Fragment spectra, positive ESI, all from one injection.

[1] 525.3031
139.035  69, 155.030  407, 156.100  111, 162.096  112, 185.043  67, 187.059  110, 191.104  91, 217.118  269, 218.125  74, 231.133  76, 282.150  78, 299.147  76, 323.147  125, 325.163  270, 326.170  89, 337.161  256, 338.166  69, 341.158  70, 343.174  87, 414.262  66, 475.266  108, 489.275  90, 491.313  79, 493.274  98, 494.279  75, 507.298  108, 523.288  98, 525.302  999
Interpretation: Neutral losses: CH4O to 493.274, H2S to 491.313. It comes off at 3.4 min.

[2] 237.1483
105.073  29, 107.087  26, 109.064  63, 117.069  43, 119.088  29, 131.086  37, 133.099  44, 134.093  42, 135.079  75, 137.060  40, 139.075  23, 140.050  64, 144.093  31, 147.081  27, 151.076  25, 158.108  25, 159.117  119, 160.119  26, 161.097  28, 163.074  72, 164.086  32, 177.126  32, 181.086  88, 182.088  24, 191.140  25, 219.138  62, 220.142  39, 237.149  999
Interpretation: Ion C14H21O3+, likely [M+H]+ of C14H20O3; structure open. Confidence 0.83. It comes off at 3.0 min.
Assigned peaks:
237.149 precursor
219.138 C14H19O2+ loss of H2O
181.086 C10H13O3+ loss of C4H8
161.097 C11H13O+ loss of C3H8O2
159.117 C12H15+ loss of C2H6O3
151.076 C9H11O2+ loss of C5H10O
147.081 C10H11O+ loss of C4H10O2
144.093 C11H12+•
139.075 C8H11O2+ loss of C6H10O
137.060 C8H9O2+
131.086 C10H11+
117.069 C9H9+
109.064 C7H9O+

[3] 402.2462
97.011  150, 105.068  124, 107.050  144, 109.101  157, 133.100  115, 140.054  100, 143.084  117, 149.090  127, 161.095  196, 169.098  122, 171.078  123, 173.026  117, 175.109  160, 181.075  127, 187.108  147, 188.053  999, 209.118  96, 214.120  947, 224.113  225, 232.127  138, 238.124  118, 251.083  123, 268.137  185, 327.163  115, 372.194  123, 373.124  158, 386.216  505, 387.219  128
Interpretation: Low-mass fragments fit 109.101 C8H13+, 107.050 C7H7O+. It comes off at 3.2 min.

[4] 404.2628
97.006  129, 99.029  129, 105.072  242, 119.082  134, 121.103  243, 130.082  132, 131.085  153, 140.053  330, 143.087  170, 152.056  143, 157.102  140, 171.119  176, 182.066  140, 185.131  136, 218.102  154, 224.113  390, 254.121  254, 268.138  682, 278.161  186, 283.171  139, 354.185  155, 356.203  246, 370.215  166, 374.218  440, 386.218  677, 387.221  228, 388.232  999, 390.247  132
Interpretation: Low-mass fragments fit 143.087 C11H11+, 131.085 C10H11+. It comes off at 3.2 min.

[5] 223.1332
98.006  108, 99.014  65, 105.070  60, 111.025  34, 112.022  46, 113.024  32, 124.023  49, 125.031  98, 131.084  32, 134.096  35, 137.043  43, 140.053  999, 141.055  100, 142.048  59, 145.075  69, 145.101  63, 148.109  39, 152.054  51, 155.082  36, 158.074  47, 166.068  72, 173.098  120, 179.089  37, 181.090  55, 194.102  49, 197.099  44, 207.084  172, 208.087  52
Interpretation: Best ion formula, uncertain: C13H19O3+. Some main peaks are unassigned, so the spectrum may be mixed. It comes off at 3.3 min.

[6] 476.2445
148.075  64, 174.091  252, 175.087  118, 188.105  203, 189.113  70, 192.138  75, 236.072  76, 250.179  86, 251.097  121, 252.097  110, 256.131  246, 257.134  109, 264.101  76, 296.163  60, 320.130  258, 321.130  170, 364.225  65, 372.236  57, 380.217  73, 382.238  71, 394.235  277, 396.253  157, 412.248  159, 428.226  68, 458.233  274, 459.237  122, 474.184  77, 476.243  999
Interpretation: Tentative formulas, best first: C24H39NNaO5S+ (score 0.11, explains 87%). Neutral losses: H2O to 458.233. It comes off at 3.2 min.

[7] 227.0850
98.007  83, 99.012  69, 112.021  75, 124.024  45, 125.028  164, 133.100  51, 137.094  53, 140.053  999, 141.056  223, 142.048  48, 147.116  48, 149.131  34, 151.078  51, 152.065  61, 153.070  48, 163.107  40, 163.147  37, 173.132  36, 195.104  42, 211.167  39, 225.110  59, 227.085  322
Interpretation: Tentative formulas, best first: C10H15N2O2S+ (score 0.27, explains 43%). It comes off at 2.9 min.

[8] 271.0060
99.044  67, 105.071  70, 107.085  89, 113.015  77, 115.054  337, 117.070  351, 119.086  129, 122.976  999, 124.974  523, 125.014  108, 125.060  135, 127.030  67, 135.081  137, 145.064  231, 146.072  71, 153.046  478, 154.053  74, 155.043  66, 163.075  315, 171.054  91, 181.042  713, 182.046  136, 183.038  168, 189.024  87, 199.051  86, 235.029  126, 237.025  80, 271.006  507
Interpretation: Best ion formula, uncertain: C10H14Cl3O2+. Confidence 0.80. It comes off at 4.6 min.
Assigned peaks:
271.006 precursor
235.029 C10H13Cl2O2+ loss of HCl
189.024 C9H11Cl2+ loss of CH3ClO2
153.046 C9H10Cl+
135.081 C9H11O+
125.060 C7H9O2+
125.014 C7H6Cl+
122.976 C4H5Cl2+
119.086 C9H11+
117.070 C9H9+
113.015 C6H6Cl+
107.085 C8H11+
99.044 C5H7O2+

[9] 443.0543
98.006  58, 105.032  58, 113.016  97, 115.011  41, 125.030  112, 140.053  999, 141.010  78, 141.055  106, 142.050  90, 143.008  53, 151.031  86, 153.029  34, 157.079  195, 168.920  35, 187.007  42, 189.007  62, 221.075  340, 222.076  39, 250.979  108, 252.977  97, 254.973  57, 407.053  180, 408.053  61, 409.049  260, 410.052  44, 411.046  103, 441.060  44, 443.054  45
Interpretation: Tentative formulas, best first: C20H15N2O8S+ (score 0.14, explains 85%). Low-mass fragments fit 142.050 C6H8NO3+. It comes off at 4.7 min.

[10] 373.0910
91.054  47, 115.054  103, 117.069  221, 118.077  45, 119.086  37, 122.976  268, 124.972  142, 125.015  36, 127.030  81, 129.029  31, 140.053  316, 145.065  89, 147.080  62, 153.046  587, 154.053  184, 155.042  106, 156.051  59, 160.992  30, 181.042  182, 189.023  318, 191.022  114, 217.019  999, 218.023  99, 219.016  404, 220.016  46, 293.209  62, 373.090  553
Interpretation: Tentative formulas, best first: C11H21N2O10S+ (score 0.13, explains 88%). Low-mass fragments fit 117.069 C9H9+, 115.054 C9H7+. It comes off at 5.5 min.

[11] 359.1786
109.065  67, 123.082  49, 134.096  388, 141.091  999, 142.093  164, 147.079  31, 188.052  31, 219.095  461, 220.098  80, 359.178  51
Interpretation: Tentatively COC(=CC(=O)N(C)C(Cc1ccccc1)c1nccs1)CC(C)C (C20H26N2O2S, [M+H]+). Confidence 0.56. It comes off at 4.8 min.
Assigned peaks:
359.178 precursor
219.095 C12H15N2S+
141.091 C8H13O2+
134.096 C9H12N+
109.065 C7H9O+
Candidates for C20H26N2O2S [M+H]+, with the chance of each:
COC(=CC(=O)N(C)C(Cc1ccccc1)c1nccs1)CC(C)C, p=56%
other, p=44%

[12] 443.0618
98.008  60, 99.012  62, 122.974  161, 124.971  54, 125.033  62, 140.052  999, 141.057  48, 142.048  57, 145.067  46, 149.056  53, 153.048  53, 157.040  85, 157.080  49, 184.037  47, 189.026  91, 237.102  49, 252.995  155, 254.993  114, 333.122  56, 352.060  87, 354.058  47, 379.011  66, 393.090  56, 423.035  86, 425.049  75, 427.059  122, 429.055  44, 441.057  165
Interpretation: Tentative formulas, best first: C19H15ClF3N2O5+ (score 0.18, explains 77%). It comes off at 3.7 min.

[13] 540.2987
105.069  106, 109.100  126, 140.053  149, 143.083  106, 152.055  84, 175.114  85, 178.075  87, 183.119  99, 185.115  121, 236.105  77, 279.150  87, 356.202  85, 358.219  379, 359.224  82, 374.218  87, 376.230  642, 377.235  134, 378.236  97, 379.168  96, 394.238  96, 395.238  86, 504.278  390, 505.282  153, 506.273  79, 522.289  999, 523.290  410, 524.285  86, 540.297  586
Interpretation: Tentative formulas, best first: C26H47NNaO7S+ (score 0.38, explains 97%). Neutral losses: H2O to 522.289, 2 H2O to 504.278. Low-mass fragments fit 105.069 C8H9+. It comes off at 2.8 min.

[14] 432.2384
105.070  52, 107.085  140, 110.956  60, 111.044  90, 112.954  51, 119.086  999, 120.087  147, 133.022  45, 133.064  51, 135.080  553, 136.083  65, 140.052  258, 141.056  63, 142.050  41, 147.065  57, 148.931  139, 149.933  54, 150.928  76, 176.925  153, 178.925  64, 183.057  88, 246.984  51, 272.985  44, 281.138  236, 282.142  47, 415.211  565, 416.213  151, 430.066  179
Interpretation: Best ion formula, uncertain: C24H34NO6+. Confidence 0.87. It comes off at 3.8 min.
Assigned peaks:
415.211 C24H31O6+ loss of NH3
281.138 C15H21O5+
147.065 C6H11O4+
142.050 C6H8NO3+
135.080 C9H11O+
133.064 C9H9O+
119.086 C9H11+
111.044 C6H7O2+
107.085 C8H11+
105.070 C8H9+

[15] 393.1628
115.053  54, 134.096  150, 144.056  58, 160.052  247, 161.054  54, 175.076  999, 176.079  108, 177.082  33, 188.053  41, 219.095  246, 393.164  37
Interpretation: Best ion formula, uncertain: C23H25N2O2S+. Confidence 0.53. It comes off at 4.8 min.
Assigned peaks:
393.164 precursor
219.095 C12H15N2S+
188.053 C11H10NS+
175.076 C11H11O2+
160.052 C10H8O2+•
134.096 C9H12N+
115.053 C9H7+

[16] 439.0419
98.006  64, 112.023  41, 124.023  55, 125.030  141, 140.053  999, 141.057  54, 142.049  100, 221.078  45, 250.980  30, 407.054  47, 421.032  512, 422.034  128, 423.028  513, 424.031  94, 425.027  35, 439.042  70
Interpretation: Ion C17H22Cl3N2O3S+, likely [M+H]+ of C17H21Cl3N2O3S; structure open. Confidence 0.81. It comes off at 4.5 min.
Assigned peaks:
439.042 precursor
421.032 C17H20Cl3N2O2S+ loss of H2O
142.049 C6H8NO3+
125.030 C6H7NS+•
98.006 C4H4NS+

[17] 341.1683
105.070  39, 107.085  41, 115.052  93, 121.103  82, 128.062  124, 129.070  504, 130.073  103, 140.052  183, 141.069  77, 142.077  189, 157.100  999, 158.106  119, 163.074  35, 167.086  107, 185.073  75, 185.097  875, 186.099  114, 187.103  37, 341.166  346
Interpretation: Best ion formula, uncertain: C20H25N2OS+. Confidence 0.81. It comes off at 4.7 min.
Assigned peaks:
341.166 precursor
185.097 C13H13O+
167.086 C13H11+
157.100 C12H13+
142.077 C11H10+•
141.069 C11H9+
129.070 C10H9+
128.062 C10H8+•
107.085 C8H11+

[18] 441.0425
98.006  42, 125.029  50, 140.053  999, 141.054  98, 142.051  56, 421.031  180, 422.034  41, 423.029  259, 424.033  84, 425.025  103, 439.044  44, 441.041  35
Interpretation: Tentative formulas, best first: C17H17N2O8S2+ (score 0.32, explains 73%). Low-mass fragments fit 142.051 C6H8NO3+. It comes off at 4.5 min.

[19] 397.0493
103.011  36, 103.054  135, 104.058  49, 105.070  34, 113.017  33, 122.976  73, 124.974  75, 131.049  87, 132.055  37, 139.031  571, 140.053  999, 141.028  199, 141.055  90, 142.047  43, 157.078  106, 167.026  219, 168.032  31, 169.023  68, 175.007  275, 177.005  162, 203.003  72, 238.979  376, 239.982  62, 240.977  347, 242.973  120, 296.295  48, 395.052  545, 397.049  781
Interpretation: Low-mass fragments fit 169.023 C6H5N2O4+, 141.028 C5H5N2O3+, 103.054 C8H7+. It comes off at 5.3 min.

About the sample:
Sample origin: Cyanobacteria
Acquired on: maXis
Study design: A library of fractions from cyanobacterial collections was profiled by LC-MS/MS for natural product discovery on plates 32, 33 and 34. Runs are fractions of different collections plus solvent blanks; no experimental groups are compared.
Study: Cyanobacteria Plate 32 33 34
Repository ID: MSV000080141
